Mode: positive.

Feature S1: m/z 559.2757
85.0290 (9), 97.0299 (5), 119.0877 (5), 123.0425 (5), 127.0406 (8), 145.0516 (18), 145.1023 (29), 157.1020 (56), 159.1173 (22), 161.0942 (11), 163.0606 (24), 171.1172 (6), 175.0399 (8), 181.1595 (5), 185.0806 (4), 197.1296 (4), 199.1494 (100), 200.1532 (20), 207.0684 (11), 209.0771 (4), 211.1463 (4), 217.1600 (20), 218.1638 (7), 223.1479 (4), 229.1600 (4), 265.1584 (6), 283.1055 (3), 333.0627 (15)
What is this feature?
Best ion formula, uncertain: C27H43O12+. RT = 262 s.
Fragment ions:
  85.0290 C4H5O2+
  97.0299 C5H5O2+
  127.0406 C6H7O3+
  145.0516 C6H9O4+
  145.1023 C11H13+
  157.1020 C12H13+
  159.1173 C12H15+
  163.0606 C6H11O5+
  171.1172 C13H15+
  175.0399 C10H7O3+
  181.1595 C12H21O+
  199.1494 C15H19+
  217.1600 C15H21O+

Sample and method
Study organism: Homo sapiens
Mass spectrometer: maXis
Study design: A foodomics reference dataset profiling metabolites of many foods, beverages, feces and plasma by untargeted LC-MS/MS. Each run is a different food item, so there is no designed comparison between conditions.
Material: potatoes
Method: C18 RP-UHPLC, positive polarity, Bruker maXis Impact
Extract: ethanol
Title: CIAO C18-LC-MS/MS Positive Polarity
